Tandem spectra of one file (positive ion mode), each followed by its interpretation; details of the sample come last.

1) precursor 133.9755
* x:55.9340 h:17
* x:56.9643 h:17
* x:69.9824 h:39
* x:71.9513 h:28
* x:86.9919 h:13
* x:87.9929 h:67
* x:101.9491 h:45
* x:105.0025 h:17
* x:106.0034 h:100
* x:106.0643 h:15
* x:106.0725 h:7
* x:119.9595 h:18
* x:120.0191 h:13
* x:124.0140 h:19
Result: Losses from the precursor: CH4O to 101.9491. Formula: undetermined. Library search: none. Retention time: 4.5 min.

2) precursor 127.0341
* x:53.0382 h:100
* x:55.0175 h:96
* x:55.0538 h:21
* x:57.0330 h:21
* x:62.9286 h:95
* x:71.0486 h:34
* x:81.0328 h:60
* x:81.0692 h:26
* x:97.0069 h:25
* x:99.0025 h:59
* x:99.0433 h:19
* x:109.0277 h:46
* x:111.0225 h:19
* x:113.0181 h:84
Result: Losses from the precursor: C2H4 to 99.0025. Small ions: 71.0486 C4H7O+. Formula: undetermined. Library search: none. Retention time: 4.6 min.

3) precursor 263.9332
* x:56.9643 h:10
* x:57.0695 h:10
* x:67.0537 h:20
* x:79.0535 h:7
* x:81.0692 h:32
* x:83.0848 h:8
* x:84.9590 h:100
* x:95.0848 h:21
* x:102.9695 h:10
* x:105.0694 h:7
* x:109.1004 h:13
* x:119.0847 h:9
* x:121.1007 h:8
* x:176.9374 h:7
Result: Likely inorganic or metal-containing ion. This scan alone may not settle the call. Retention time: 4.7 min.

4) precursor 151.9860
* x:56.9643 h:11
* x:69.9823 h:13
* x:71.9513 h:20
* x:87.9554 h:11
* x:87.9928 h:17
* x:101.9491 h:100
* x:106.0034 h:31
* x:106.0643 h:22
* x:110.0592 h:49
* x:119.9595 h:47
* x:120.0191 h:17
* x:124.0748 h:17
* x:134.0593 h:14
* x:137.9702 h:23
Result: Losses from the precursor: CH4O to 119.9595. Formula: undetermined. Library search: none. Retention time: 4.8 min.

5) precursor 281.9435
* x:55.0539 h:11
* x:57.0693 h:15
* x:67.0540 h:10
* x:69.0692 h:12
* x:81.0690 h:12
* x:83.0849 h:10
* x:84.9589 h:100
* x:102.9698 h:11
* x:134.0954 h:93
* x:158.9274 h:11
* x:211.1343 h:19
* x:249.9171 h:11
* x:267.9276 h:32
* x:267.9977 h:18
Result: Losses from the precursor: CH4O to 249.9171. Small ions: 81.0690 C6H9+, 69.0692 C5H9+, 67.0540 C5H7+, 57.0693 C4H9+, 55.0539 C4H7+. Formula: undetermined. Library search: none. Retention time: 4.9 min.

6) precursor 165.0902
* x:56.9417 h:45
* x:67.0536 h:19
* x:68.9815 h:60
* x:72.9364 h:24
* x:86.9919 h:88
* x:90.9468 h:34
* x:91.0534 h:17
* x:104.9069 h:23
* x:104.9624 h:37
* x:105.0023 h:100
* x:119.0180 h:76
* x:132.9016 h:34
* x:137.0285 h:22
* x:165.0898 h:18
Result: Ion formula probably C10H13O2+. This scan alone may not settle the call. Some main peaks are unassigned, so the spectrum may be mixed. Retention time: 4.9 min.

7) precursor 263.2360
* x:67.0537 h:29 ann:C5H7+ (loss of C13H24O)
* x:69.0693 h:15 ann:C5H9+ (loss of C13H22O)
* x:81.0691 h:43 ann:C6H9+ (loss of C12H22O)
* x:84.9589 h:100
* x:91.0536 h:12 ann:C7H7+ (loss of C11H24O)
* x:93.0690 h:14 ann:C7H9+ (loss of C11H22O)
* x:95.0847 h:38 ann:C7H11+ (loss of C11H20O)
* x:105.0692 h:12 ann:C8H9+ (loss of C10H22O)
* x:109.1002 h:23 ann:C8H13+ (loss of C10H18O)
* x:119.0848 h:12 ann:C9H11+ (loss of C9H20O)
* x:121.1008 h:13 ann:C9H13+ (loss of C9H18O)
* x:123.1164 h:11 ann:C9H15+ (loss of C9H16O)
* x:245.2248 h:18 ann:C18H29+ (loss of H2O)
* x:263.2353 h:16 ann:precursor
Result: The ion is C18H31O+. Retention time: 4.9 min.

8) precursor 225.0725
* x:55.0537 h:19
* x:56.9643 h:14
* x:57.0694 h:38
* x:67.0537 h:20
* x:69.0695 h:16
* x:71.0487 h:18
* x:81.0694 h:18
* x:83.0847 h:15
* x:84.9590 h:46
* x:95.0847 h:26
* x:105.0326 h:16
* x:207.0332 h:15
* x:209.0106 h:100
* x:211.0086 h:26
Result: Small ions: 95.0847 C7H11+, 83.0847 C6H11+, 81.0694 C6H9+, 71.0487 C4H7O+, 69.0695 C5H9+, 67.0537 C5H7+, 57.0694 C4H9+, 55.0537 C4H7+. Formula: undetermined. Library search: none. Retention time: 5.2 min.

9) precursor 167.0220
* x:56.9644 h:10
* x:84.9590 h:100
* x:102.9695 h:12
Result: Likely inorganic or metal-containing ion. Retention time: 5.2 min.

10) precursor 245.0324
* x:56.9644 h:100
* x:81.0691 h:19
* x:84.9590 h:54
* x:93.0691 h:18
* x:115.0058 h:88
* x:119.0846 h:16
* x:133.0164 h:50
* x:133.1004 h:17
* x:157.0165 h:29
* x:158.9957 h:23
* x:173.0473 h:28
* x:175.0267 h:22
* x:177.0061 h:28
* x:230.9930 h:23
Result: Small ions: 93.0691 C7H9+, 81.0691 C6H9+. Formula: undetermined. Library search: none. Retention time: 5.2 min.

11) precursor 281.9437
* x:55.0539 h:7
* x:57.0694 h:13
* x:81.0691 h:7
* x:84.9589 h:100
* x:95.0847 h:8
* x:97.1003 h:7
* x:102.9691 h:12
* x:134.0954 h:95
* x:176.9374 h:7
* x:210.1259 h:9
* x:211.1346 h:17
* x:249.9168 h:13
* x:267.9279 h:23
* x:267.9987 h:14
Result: Losses from the precursor: CH4O to 249.9168. Small ions: 81.0691 C6H9+, 57.0694 C4H9+, 55.0539 C4H7+. Formula: undetermined. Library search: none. Retention time: 5.3 min.

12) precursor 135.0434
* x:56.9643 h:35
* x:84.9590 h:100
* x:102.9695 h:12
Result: Probably not a sample metabolite as such: calcium adduct ion, CaC2H11N2O2+. Retention time: 5.4 min.

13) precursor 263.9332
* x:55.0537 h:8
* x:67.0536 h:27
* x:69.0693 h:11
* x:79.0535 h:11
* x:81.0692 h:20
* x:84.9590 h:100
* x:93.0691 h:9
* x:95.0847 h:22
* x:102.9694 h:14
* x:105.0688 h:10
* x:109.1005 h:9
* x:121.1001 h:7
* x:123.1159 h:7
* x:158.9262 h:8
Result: Small ions: 55.0537 C4H7+. Formula: undetermined. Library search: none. Retention time: 5.4 min.

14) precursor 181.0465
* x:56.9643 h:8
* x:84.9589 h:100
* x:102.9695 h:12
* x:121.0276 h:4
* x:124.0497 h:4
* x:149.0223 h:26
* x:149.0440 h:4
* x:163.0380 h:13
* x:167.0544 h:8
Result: Ion formula probably C7H10NaO4+. Another ion of the same compound would help confirm this. Some main peaks are unassigned, so the spectrum may be mixed. Retention time: 5.6 min.

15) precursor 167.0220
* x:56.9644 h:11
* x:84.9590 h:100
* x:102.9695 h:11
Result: Likely inorganic or metal-containing ion. Retention time: 5.6 min.

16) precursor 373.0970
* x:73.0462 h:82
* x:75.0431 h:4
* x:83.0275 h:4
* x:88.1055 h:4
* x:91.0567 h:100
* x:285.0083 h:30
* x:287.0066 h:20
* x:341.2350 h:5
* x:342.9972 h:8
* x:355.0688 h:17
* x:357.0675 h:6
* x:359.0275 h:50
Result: Likely siloxane background ion. Retention time: 5.8 min.

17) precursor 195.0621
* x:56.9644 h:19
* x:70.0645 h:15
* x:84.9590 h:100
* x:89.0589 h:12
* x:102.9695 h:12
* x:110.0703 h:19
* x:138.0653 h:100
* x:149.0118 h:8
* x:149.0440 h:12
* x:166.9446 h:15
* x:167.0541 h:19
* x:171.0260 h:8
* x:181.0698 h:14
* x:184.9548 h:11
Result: Small ions: 138.0653 C6H8N3O+, 89.0589 C4H9O2+. Formula: undetermined. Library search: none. Retention time: 5.9 min.

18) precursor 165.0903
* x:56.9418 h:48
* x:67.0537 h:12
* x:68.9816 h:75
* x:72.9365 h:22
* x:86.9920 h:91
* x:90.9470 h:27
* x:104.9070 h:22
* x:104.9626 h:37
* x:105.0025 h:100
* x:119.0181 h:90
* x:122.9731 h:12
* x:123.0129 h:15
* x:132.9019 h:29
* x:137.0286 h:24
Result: Ion formula probably C10H13O2+. This spectrum alone may not be enough to confirm it. Some main peaks are unassigned, so the spectrum may be mixed. Retention time: 5.9 min.

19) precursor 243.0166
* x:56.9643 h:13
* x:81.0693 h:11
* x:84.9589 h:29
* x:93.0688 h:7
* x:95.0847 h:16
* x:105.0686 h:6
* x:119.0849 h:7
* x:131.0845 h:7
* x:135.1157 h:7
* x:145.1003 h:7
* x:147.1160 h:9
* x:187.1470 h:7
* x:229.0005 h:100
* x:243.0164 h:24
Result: Formula: undetermined. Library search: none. Retention time: 6.0 min.

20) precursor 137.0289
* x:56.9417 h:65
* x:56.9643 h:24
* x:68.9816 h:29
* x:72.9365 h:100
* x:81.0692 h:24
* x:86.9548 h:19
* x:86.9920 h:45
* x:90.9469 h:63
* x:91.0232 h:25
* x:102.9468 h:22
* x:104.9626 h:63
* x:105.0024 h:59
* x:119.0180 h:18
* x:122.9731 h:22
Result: Losses from the precursor: H2O to 119.0180, CH4O to 105.0024, CH2O2 to 91.0232. Formula: undetermined. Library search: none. Retention time: 6.0 min.

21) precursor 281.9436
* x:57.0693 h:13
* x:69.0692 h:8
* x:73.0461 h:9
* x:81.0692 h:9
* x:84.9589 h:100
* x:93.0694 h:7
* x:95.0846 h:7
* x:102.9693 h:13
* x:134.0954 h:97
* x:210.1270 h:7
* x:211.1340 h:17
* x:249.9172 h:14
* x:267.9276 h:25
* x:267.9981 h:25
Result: Losses from the precursor: CH4O to 249.9172. Small ions: 81.0692 C6H9+, 69.0692 C5H9+, 57.0693 C4H9+. Formula: undetermined. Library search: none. Retention time: 6.1 min.

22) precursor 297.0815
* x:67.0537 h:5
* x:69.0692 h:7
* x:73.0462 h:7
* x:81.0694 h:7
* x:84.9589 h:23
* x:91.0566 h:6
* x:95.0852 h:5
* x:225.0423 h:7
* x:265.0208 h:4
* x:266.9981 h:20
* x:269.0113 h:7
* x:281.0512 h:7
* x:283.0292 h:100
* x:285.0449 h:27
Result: Small ions: 81.0694 C6H9+, 69.0692 C5H9+, 67.0537 C5H7+. Formula: undetermined. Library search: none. Retention time: 6.1 min.

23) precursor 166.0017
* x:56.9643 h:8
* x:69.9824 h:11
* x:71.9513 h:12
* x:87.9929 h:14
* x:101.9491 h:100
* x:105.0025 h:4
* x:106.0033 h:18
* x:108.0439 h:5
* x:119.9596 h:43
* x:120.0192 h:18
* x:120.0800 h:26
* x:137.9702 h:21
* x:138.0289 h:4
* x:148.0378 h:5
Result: Losses from the precursor: C2H4 to 137.9702, C2H6O to 119.9596. Formula: undetermined. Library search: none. Retention time: 6.3 min.

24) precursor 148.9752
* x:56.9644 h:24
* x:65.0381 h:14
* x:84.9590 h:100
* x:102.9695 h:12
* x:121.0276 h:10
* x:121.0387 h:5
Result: Likely inorganic or metal-containing ion. Retention time: 6.3 min.

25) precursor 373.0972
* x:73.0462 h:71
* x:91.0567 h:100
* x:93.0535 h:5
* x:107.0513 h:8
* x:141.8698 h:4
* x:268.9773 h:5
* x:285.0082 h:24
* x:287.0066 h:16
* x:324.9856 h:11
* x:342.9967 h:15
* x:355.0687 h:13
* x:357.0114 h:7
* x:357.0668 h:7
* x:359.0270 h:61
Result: Likely siloxane background ion. Retention time: 6.4 min.

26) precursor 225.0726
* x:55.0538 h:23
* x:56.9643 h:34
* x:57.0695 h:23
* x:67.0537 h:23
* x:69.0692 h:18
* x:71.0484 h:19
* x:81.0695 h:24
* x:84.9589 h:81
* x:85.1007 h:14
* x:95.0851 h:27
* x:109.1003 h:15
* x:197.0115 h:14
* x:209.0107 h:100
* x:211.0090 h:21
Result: Small ions: 95.0851 C7H11+, 85.1007 C6H13+, 81.0695 C6H9+, 71.0484 C4H7O+, 69.0692 C5H9+, 67.0537 C5H7+, 57.0695 C4H9+, 55.0538 C4H7+. Formula: undetermined. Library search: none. Retention time: 6.5 min.

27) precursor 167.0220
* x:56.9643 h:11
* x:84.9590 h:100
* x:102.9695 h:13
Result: Likely inorganic or metal-containing ion. Retention time: 6.6 min.

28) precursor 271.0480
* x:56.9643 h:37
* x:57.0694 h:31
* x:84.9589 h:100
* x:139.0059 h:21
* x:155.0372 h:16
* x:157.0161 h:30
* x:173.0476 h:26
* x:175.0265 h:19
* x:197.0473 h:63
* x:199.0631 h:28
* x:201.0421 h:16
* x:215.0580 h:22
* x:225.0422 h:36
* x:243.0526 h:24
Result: Losses from the precursor: CO to 243.0526, CH2O2 to 225.0422, C2H2O3 to 197.0473, C5H8O4 to 139.0059. Small ions: 57.0694 C4H9+. Formula: undetermined. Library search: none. Retention time: 6.6 min.

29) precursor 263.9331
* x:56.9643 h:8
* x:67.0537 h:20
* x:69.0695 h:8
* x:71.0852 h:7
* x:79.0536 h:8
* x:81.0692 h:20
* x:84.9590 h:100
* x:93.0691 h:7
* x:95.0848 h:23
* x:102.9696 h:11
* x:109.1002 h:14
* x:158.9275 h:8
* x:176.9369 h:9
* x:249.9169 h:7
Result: Formula: undetermined. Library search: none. Retention time: 6.7 min.

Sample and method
Mass spectrometer: Orbitrap Fusion Lumos
Sample: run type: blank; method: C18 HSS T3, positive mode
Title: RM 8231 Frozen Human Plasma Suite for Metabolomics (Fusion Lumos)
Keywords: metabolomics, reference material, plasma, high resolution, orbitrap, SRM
